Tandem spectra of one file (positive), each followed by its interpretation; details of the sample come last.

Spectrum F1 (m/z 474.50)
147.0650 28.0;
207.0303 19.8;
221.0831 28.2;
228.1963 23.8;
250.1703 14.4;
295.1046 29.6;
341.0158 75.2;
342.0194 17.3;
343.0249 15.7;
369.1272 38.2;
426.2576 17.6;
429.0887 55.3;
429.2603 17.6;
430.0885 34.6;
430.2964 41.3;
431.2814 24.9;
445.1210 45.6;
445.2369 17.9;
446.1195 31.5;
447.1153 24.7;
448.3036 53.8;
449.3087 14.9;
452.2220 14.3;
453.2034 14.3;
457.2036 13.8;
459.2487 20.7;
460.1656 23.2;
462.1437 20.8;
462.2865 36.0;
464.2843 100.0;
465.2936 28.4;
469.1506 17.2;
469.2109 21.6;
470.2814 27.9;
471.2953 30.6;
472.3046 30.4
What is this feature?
Reads as siloxane background ion. This scan alone may not settle the call. Estimated probability 0.93. It comes off at 13.4 min.

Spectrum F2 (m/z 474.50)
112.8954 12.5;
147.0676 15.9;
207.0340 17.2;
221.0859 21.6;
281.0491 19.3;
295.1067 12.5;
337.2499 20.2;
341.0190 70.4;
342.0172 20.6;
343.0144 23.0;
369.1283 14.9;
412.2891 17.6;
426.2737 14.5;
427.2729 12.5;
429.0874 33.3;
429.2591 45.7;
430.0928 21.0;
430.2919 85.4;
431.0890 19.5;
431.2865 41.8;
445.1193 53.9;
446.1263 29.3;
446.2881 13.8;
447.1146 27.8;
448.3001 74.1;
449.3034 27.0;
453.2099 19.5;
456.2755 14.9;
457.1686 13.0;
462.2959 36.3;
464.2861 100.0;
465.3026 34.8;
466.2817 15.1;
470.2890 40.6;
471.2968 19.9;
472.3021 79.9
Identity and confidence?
Reads as siloxane background ion. This scan alone may not settle the call. Estimated probability 0.93. It comes off at 13.3 min.

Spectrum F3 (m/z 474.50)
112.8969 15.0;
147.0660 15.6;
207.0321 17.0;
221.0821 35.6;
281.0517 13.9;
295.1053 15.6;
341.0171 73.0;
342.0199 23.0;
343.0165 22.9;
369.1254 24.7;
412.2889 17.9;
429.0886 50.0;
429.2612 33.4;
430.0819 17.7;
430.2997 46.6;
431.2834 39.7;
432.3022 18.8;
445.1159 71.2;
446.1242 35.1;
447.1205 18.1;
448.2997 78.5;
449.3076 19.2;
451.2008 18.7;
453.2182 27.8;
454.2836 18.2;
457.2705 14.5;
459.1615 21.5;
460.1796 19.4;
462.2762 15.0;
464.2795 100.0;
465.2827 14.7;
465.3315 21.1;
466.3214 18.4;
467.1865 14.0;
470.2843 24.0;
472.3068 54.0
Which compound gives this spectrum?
Reads as siloxane background ion. This scan alone may not settle the call. Estimated probability 0.93. It comes off at 13.3 min.

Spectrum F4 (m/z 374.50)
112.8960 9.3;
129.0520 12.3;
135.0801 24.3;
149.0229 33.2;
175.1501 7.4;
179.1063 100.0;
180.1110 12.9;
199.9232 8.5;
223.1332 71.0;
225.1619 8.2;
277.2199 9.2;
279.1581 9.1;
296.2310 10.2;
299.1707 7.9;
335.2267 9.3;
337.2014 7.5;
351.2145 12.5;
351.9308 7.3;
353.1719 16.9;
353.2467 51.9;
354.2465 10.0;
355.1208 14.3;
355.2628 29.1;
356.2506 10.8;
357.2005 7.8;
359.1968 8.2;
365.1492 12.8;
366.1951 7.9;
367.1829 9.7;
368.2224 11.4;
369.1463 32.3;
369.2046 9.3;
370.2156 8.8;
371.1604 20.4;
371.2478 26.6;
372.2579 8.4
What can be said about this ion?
Reads as siloxane background ion. This scan alone may not settle the call. Estimated probability 0.93. It comes off at 13.3 min.

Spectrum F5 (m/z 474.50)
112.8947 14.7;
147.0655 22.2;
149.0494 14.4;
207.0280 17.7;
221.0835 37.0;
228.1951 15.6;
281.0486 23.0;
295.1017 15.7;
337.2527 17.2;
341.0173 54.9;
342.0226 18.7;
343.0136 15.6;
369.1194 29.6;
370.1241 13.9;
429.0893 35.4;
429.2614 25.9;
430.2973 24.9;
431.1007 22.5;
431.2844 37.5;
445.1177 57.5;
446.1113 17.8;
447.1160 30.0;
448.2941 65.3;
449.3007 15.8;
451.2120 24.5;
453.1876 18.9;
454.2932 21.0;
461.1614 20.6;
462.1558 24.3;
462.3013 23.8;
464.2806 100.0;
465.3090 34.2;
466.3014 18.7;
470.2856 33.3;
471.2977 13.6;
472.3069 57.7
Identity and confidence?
Reads as siloxane background ion. This scan alone may not settle the call. Estimated probability 0.93. It comes off at 13.4 min.

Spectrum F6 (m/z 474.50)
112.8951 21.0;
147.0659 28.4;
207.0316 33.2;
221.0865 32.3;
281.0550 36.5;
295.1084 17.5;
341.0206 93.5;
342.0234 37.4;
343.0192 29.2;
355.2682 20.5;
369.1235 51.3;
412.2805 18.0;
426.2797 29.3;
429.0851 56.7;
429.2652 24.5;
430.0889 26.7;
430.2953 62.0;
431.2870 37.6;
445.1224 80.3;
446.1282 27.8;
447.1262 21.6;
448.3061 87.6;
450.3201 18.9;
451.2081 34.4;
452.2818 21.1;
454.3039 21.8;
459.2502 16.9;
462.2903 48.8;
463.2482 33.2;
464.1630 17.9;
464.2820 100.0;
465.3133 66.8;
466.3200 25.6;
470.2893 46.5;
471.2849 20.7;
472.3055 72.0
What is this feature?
Reads as siloxane background ion. This scan alone may not settle the call. Estimated probability 0.93. It comes off at 13.4 min.

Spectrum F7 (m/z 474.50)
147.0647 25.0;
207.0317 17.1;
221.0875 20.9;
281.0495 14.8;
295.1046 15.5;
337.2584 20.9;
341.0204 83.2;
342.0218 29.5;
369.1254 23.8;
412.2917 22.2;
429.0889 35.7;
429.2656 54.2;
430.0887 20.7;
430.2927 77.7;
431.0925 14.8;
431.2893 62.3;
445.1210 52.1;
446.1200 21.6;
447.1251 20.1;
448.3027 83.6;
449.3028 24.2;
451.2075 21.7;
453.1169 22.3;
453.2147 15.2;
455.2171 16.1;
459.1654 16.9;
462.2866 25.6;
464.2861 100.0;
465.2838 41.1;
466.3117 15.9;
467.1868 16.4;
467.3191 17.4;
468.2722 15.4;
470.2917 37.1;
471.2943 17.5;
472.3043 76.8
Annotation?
Reads as siloxane background ion. This scan alone may not settle the call. Estimated probability 0.93. It comes off at 13.3 min.

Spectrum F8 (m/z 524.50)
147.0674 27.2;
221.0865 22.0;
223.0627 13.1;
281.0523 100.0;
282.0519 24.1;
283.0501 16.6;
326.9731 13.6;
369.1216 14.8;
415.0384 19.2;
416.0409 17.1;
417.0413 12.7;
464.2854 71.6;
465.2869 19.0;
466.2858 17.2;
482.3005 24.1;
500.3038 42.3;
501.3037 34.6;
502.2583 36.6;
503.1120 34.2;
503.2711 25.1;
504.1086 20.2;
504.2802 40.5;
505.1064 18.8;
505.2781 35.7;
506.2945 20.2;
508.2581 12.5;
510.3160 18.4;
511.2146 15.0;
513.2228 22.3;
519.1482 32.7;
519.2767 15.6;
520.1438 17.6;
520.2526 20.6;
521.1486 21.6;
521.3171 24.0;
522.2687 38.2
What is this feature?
Reads as siloxane background ion. This scan alone may not settle the call. Estimated probability 0.93. It comes off at 13.3 min.

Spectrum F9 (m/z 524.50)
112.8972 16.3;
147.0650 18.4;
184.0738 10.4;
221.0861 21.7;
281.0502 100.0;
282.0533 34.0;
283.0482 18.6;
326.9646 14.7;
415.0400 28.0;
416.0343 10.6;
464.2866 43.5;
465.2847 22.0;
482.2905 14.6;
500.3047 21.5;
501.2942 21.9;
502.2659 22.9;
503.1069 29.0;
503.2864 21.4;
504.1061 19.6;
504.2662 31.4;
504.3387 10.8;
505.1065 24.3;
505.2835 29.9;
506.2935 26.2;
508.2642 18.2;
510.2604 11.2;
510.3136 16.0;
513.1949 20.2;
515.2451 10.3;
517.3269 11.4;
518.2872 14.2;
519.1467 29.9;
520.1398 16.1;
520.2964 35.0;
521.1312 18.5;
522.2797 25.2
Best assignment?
Reads as siloxane background ion. This scan alone may not settle the call. Estimated probability 0.93. It comes off at 13.4 min.

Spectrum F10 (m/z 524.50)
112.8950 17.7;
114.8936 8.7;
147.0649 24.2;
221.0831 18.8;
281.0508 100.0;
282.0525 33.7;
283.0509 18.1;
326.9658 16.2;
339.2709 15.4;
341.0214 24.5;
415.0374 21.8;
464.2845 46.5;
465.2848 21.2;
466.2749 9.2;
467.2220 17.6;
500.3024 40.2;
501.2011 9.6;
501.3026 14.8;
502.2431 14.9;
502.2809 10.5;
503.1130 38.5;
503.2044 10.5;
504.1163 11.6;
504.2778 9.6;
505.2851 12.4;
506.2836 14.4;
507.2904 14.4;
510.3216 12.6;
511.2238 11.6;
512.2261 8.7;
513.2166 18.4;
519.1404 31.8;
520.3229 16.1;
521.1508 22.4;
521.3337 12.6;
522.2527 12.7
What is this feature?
Reads as siloxane background ion. This scan alone may not settle the call. Estimated probability 0.93. It comes off at 13.3 min.

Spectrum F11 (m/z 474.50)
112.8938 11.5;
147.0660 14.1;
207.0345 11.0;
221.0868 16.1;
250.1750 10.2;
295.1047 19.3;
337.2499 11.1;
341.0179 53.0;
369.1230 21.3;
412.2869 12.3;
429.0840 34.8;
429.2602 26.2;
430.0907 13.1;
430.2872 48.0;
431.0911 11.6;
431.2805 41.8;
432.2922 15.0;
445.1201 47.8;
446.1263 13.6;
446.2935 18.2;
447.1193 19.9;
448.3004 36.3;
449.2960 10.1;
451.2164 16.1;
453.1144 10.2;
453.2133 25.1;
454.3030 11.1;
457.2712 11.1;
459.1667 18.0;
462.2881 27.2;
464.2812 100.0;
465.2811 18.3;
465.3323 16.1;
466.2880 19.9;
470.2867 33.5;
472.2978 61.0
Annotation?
Reads as siloxane background ion. This scan alone may not settle the call. Estimated probability 0.93. It comes off at 13.3 min.

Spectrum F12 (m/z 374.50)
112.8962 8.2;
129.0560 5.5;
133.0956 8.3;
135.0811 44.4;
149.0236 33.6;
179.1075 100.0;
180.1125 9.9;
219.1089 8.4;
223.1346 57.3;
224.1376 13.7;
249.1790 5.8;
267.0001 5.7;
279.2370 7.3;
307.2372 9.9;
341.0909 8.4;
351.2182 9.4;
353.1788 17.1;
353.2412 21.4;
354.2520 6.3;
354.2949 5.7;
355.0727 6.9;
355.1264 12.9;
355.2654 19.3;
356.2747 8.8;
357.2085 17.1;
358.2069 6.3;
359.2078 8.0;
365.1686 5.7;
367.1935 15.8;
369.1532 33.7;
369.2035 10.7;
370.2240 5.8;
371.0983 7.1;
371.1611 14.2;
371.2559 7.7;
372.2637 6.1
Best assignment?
Reads as siloxane background ion. This scan alone may not settle the call. Estimated probability 0.93. It comes off at 13.3 min.

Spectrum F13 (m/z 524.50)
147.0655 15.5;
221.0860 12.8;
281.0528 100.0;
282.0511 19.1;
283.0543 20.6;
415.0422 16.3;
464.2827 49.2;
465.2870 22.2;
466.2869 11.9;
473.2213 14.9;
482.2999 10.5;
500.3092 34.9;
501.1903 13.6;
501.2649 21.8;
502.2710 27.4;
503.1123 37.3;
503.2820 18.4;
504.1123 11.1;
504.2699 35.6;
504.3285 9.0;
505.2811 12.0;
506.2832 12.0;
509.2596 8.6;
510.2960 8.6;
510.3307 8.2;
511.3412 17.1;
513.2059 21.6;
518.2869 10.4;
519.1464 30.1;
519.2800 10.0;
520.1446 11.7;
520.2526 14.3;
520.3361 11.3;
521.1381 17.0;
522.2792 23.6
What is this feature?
Reads as siloxane background ion. This scan alone may not settle the call. Estimated probability 0.93. It comes off at 13.4 min.

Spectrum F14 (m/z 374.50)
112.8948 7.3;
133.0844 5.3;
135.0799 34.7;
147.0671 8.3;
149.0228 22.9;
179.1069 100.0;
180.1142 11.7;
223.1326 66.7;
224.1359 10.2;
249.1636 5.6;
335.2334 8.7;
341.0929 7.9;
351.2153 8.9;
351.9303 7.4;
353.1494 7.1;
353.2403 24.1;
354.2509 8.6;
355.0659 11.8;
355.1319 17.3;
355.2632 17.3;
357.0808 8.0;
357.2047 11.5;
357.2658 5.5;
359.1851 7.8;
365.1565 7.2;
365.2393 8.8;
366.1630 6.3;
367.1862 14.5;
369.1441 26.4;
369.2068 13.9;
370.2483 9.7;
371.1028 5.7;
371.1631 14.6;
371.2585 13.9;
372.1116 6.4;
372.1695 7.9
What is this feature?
Reads as siloxane background ion. This scan alone may not settle the call. Estimated probability 0.93. It comes off at 13.3 min.

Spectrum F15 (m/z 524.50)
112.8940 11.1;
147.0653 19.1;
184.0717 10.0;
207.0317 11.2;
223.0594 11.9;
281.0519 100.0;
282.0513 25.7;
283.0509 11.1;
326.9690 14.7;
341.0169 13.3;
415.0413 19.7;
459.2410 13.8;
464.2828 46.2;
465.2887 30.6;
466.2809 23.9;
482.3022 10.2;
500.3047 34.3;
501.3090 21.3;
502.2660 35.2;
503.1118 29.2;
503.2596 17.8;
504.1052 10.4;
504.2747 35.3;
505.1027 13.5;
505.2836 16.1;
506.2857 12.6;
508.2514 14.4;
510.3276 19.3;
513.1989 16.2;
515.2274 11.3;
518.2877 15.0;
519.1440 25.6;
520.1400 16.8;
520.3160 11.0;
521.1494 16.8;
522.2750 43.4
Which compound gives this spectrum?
Reads as siloxane background ion. This scan alone may not settle the call. Estimated probability 0.93. It comes off at 13.3 min.

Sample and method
Source: Homo sapiens
Mass spectrometer: TripleTOF 5600+
Method: SWATH positive mode
Clinical group: NASH without carcinoma
Material: serum
Dataset: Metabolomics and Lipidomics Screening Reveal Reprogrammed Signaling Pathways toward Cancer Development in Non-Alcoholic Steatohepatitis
